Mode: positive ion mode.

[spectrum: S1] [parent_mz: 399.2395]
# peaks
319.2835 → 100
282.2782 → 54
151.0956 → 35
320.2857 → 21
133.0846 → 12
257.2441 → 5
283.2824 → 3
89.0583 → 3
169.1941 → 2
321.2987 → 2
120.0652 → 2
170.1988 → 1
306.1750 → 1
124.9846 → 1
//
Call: Ion C18H39O7S+, likely [M+H]+ of C18H38O7S; structure open. Class: Organic sulfuric acids and derivatives. A better scan would help confirm this. Estimated probability 0.89. Retention 5.7 min.
Possible structures for C18H38O7S [M+H]+ (probability): 2-[2-(2-dodecoxyethoxy)ethoxy]ethyl hydrogen sulfate, CCCCCCCCCCCCOCCOCCOCCOS(=O)(=O)O 0.40; something else 0.60
Annotated peaks: m/z 133.0846 C6H13O3+; m/z 151.0956 C6H15O4+; m/z 319.2835 C18H39O4+ (SO3 lost)

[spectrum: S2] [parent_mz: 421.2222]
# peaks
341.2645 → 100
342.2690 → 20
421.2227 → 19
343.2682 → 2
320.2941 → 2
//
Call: Likely 2-[2-(2-dodecoxyethoxy)ethoxy]ethyl hydrogen sulfate, CCCCCCCCCCCCOCCOCCOCCOS(=O)(=O)O or a close isomer (C18H38O7S, [M+Na]+). Estimated probability 0.73. Retention 5.7 min.
Possible structures for C18H38O7S [M+Na]+ (probability): 2-[2-(2-dodecoxyethoxy)ethoxy]ethyl hydrogen sulfate, CCCCCCCCCCCCOCCOCCOCCOS(=O)(=O)O 0.73; something else 0.27
Annotated peaks: m/z 341.2645 C18H38NaO4+ (SO3 lost); m/z 421.2227 C18H38NaO7S+ precursor

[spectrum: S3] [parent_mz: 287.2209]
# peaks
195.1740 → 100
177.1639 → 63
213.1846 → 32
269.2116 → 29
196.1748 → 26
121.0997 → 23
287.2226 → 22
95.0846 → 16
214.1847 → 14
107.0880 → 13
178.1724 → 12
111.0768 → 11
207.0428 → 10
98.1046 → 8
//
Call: A weak lead: MG 13:1, C16H30O4, [M+H]+. Estimated probability 0.58. Retention 5.7 min.
Annotated peaks: m/z 95.0846 C7H11+ (C9H20O4 lost); m/z 121.0997 C9H13+ (C7H18O4 lost); m/z 177.1639 C13H21+ (C3H10O4 lost); m/z 195.1740 C13H23O+ (C3H8O3 lost); m/z 213.1846 C13H25O2+ (C3H6O2 lost); m/z 269.2116 C16H29O3+ (H2O lost); m/z 287.2226 C16H31O4+ precursor

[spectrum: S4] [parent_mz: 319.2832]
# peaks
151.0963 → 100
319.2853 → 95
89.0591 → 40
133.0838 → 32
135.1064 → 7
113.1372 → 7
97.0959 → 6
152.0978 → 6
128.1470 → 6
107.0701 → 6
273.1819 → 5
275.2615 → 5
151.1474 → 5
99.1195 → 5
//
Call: Ion C18H39O4+, likely [M+H]+ of C18H38O4; structure open. A better scan would help confirm this. Estimated probability 0.87. Retention 5.7 min.
Possible structures for C18H38O4 [M+H]+ (probability): Triethylene Glycol Monododecyl Ether, CCCCCCCCCCCCOCCOCCOCCO 0.14; something else 0.86
Annotated peaks: m/z 107.0701 C4H11O3+; m/z 151.0963 C6H15O4+ (C12H24 lost); m/z 151.1474 C11H19+ (C7H20O4 lost); m/z 319.2853 C18H39O4+ precursor

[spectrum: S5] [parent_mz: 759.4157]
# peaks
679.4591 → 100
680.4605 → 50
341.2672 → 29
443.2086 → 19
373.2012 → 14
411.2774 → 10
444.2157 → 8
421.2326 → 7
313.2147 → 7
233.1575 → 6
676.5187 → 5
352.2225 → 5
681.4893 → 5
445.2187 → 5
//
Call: Ion C33H68NaO15S+, likely [M+Na]+ of C33H68O15S; structure open. This ion alone may not settle the call. Estimated probability 0.81. Retention 5.7 min.
Annotated peaks: m/z 233.1575 C12H25O2S+; m/z 411.2774 C20H43O6S+; m/z 443.2086 C18H35O12+; m/z 679.4591 C33H68NaO12+ (SO3 lost)

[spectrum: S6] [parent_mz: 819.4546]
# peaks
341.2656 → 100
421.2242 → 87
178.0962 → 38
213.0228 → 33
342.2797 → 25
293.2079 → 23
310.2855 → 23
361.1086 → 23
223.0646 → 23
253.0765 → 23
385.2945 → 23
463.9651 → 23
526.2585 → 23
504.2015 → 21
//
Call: Best ion formula, uncertain: C36H76NaO14S2+. A better scan would help confirm this. Estimated probability 0.79. Retention 5.8 min.
Annotated peaks: m/z 223.0646 C8H15O5S+

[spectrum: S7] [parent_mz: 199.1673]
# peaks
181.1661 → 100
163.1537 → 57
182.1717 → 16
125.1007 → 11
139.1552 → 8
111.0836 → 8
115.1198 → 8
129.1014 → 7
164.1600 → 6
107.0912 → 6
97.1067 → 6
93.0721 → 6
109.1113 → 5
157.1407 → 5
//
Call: Composition C12H23O2+; not identified further. A better scan would help confirm this. Some main peaks are unassigned, so the spectrum may be mixed. Retention 5.8 min.

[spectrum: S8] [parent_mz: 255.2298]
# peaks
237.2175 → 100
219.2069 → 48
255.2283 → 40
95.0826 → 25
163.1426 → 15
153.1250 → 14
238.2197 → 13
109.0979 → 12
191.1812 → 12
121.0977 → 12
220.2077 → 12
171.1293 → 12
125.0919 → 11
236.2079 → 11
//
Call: Best ion formula, uncertain: C16H31O2+. Retention 5.8 min.

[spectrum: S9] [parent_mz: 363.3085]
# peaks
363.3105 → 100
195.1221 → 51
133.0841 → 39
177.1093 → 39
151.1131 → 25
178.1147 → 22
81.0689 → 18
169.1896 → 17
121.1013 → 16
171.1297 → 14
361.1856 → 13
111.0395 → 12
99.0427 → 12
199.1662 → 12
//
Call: Likely 3,6,9,12-Tetraoxatetracosan-1-ol, CCCCCCCCCCCCOCCOCCOCCOCCO or a close isomer (C20H42O5, [M+H]+). Retention 5.8 min.

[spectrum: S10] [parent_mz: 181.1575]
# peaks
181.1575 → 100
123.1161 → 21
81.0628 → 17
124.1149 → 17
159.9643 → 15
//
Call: Best ion formula, uncertain: C12H21O+. Possibly formed in the source. Retention 5.8 min.

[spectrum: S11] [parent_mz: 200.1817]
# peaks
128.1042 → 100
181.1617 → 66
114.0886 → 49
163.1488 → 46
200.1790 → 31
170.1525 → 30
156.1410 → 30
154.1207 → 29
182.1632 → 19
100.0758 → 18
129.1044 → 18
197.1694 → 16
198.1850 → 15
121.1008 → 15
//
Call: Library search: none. No confident formula. Retention 5.9 min.

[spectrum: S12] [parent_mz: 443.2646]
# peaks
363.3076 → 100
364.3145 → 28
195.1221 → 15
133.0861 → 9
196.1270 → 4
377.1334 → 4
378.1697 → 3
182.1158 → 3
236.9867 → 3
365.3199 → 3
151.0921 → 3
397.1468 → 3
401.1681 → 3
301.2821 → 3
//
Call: Best ion formula, uncertain: C20H43O8S+. A better scan would help confirm this. Estimated probability 0.73. Retention 5.9 min.
Possible structures for C20H42O8S [M+H]+ (probability): CCCCCCCCCCCCOCCOCCOCCOCCOS(=O)(=O)O 0.36; something else 0.64
Annotated peaks: m/z 133.0861 C6H13O3+; m/z 195.1221 C8H19O5+; m/z 363.3076 C20H43O5+ (SO3 lost)

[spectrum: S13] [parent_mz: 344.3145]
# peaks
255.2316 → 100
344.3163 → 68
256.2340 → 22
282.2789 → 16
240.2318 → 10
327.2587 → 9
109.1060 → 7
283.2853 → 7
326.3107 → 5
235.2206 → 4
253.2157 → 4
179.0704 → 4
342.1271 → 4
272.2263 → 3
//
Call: Best ion formula, uncertain: C20H42NO3+. A better scan would help confirm this. Estimated probability 0.81. Retention 5.9 min.
Annotated peaks: m/z 240.2318 C15H30NO+ (C5H12O2 lost); m/z 255.2316 C16H31O2+ (C4H11NO lost); m/z 282.2789 C18H36NO+ (C2H6O2 lost); m/z 344.3163 C20H42NO3+ precursor

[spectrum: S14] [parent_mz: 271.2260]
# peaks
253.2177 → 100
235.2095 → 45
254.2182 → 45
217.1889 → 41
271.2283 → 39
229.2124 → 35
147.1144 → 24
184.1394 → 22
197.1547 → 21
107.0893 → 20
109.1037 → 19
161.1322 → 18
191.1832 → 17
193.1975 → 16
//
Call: Composition C16H31O3+; not identified further. Some main peaks are unassigned, so the spectrum may be mixed. Retention 5.9 min.

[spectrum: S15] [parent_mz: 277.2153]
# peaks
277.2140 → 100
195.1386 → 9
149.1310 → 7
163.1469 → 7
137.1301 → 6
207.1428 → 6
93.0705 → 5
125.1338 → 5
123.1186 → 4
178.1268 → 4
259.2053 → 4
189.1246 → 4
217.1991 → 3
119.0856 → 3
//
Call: Composition C18H29O2+; not identified further. Retention 5.9 min.

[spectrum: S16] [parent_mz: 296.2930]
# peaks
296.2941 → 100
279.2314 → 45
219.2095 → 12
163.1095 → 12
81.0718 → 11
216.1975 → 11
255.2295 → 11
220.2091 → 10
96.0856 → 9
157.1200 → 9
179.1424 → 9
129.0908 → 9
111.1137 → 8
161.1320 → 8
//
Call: Best ion formula, uncertain: C19H38NO+. A better scan would help confirm this. Retention 5.9 min.

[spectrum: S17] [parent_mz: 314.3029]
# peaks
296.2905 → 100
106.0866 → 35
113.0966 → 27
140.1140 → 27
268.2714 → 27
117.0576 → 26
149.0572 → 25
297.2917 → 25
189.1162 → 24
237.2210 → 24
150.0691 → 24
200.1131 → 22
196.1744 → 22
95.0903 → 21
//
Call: Composition C19H40NO2+; not identified further. A better scan would help confirm this. Retention 5.9 min.

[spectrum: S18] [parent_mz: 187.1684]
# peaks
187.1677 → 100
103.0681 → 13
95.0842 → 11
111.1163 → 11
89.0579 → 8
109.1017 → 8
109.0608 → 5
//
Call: Ion C11H23O2+, likely [M+H]+ of C11H22O2; structure open. Estimated probability 0.97. Retention 5.9 min.
Possible structures for C11H22O2 [M+H]+ (probability): 4-Heptenal diethyl acetal, CCC=CCCC(OCC)OCC 0.44; 3-(5-methoxy-3-methylpentyl)-2,2-dimethyloxirane, COCCC(C)CCC1OC1(C)C 0.07; 2-butyl-4,4,6-trimethyl-1,3-dioxane, CCCCC1OC(C)CC(C)(C)O1 0.07; something else 0.42
Annotated peaks: m/z 95.0842 C7H11+ (C4H12O2 lost); m/z 109.1017 C8H13+ (C3H10O2 lost); m/z 111.1163 C8H15+ (C3H8O2 lost); m/z 187.1677 C11H23O2+ precursor

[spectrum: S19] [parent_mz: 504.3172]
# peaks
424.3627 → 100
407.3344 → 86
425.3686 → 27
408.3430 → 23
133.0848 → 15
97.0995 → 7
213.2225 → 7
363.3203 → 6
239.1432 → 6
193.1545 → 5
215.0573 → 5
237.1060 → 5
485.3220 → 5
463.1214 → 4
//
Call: Best ion formula, uncertain: C22H50NO9S+. Retention 5.9 min.

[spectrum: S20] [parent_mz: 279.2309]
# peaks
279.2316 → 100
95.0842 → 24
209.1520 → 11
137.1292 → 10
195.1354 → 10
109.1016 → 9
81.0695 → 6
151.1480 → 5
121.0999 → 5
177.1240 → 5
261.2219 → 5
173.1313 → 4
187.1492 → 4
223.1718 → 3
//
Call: Composition C18H31O2+; not identified further. Estimated probability 1.00. Retention 5.9 min.
Annotated peaks: m/z 81.0695 C6H9+ (C12H22O2 lost); m/z 95.0842 C7H11+ (C11H20O2 lost); m/z 109.1016 C8H13+ (C10H18O2 lost); m/z 121.0999 C9H13+ (C9H18O2 lost); m/z 151.1480 C11H19+ (C7H12O2 lost); m/z 209.1520 C13H21O2+ (C5H10 lost); m/z 261.2219 C18H29O+ (H2O lost); m/z 279.2316 C18H31O2+ precursor

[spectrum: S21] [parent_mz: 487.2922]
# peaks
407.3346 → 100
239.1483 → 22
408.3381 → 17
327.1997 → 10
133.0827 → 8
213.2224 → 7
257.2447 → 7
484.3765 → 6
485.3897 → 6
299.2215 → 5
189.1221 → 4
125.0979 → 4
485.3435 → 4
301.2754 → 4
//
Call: Best ion formula, uncertain: C22H47O9S+. Estimated probability 0.67. Retention 6.0 min.
Possible structures for C22H46O9S [M+H]+ (probability): C12-alkyl-5-ethoxy-sulfate, CCCCCCCCCCCCOCCOCCOCCOCCOCCOS(=O)(=O)O 0.38; CCCCCCCCOCCCOCCCOCCCOCCCOCCOS(=O)(=O)O 0.08; something else 0.54
Annotated peaks: m/z 213.2224 C14H29O+; m/z 239.1483 C10H23O6+; m/z 301.2754 C18H37O3+ (C4H10O6S lost); m/z 327.1997 C14H31O8+ (C8H16OS lost); m/z 407.3346 C22H47O6+ (SO3 lost)

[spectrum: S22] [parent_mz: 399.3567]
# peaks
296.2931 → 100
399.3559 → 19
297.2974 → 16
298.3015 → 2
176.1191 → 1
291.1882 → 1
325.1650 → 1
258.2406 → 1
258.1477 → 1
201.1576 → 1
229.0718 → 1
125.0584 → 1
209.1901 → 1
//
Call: Likely pendecamaine, CCCCCCCCCCCCCCCC(=O)NCCC[N+](C)(C)CC(=O)[O-] or a close isomer (C23H46N2O3, [M+H]+). Estimated probability 0.80. Retention 6.0 min.
Possible structures for C23H46N2O3 [M+H]+ (probability): pendecamaine, CCCCCCCCCCCCCCCC(=O)NCCC[N+](C)(C)CC(=O)[O-] 0.80; something else 0.20
Annotated peaks: m/z 296.2931 C19H38NO+ (C4H9NO2 lost); m/z 399.3559 C23H47N2O3+ precursor

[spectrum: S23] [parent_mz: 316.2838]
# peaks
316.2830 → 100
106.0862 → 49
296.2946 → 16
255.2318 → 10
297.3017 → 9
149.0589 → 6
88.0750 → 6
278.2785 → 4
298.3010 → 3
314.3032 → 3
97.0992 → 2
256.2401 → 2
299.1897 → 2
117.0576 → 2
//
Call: Ion C18H38NO3+, likely [M+H]+ of C18H37NO3; structure open. Estimated probability 0.86. Retention 6.0 min.
Possible structures for C18H37NO3 [M+H]+ (probability): N,N-bis(2-hydroxyethyl)tetradecanamide, CCCCCCCCCCCCCC(=O)N(CCO)CCO 0.24; N-[2-(2-hydroxyethoxy)ethyl]tetradecanamide, CCCCCCCCCCCCCC(=O)NCCOCCO 0.03; something else 0.73
Annotated peaks: m/z 88.0750 C4H10NO+; m/z 106.0862 C4H12NO2+; m/z 255.2318 C16H31O2+ (C2H7NO lost); m/z 316.2830 C18H38NO3+ precursor

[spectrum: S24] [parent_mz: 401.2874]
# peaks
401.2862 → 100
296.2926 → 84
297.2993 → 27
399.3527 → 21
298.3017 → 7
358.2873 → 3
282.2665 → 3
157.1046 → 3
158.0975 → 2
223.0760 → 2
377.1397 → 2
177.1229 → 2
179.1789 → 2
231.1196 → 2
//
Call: Best ion formula, uncertain: C20H42NaO6+. This ion alone may not settle the call. Retention 6.0 min.

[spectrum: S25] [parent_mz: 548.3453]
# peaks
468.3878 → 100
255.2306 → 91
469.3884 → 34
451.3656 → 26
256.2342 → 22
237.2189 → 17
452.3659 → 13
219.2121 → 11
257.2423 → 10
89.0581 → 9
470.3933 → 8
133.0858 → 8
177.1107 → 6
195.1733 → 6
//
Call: Best ion formula, uncertain: C24H54NO10S+. A better scan would help confirm this. Retention 6.0 min.

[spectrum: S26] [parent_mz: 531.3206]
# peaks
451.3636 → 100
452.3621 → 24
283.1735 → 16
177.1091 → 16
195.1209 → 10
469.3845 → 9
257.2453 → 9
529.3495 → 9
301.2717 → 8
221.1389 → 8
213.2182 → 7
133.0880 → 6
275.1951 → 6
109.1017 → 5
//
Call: Best ion formula, uncertain: C24H51O10S+. A better scan would help confirm this. Estimated probability 0.73. Retention 6.0 min.
Possible structures for C24H50O10S [M+H]+ (probability): CCCCCCCCCCCCOCCOCCOCCOCCOCCOCCOS(=O)(=O)O 0.24; something else 0.76
Annotated peaks: m/z 109.1017 C8H13+; m/z 221.1389 C10H21O5+; m/z 257.2453 C16H33O2+; m/z 301.2717 C18H37O3+; m/z 451.3636 C24H51O7+ (SO3 lost)

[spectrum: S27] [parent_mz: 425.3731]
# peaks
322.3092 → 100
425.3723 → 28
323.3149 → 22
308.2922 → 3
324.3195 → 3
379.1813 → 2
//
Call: [M+H]+ of C25H48N2O3; a weak lead is CCCCCCCCC=CCCCCCCCC(=O)NCCC[N+](C)(C)CC(=O)[O-] or something close to it. Estimated probability 0.69. Retention 6.0 min.
Possible structures for C25H48N2O3 [M+H]+ (probability): CCCCCCCCC=CCCCCCCCC(=O)NCCC[N+](C)(C)CC(=O)[O-] 0.69; something else 0.31
Annotated peaks: m/z 322.3092 C21H40NO+ (C4H9NO2 lost); m/z 425.3723 C25H49N2O3+ precursor

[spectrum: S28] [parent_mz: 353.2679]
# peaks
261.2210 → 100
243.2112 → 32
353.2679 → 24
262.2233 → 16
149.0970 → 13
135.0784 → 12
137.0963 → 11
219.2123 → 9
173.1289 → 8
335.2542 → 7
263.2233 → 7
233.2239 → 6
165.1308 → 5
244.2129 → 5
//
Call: Ion C21H37O4+, likely [M+H]+ of C21H36O4; structure open. Estimated probability 0.84. Retention 6.0 min.
Annotated peaks: m/z 137.0963 C9H13O+; m/z 149.0970 C10H13O+; m/z 243.2112 C18H27+ (C3H10O4 lost); m/z 261.2210 C18H29O+ (C3H8O3 lost); m/z 353.2679 C21H37O4+ precursor

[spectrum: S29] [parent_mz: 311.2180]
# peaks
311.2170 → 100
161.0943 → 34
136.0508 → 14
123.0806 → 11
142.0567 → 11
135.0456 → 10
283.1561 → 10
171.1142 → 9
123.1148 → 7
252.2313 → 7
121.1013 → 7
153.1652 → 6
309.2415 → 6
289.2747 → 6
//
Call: Best ion formula, uncertain: C16H32NaO4+. This ion alone may not settle the call. Retention 6.0 min.

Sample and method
Organism: Homo sapiens
Acquired on: maXis
Study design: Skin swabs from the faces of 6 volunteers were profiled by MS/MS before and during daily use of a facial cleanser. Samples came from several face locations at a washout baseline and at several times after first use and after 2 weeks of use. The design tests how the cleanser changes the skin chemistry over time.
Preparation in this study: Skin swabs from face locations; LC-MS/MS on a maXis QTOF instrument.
Sample: time: day 14, 88 hours after use; material: facial skin swab; treatment: Colgate facial cleanser
Title: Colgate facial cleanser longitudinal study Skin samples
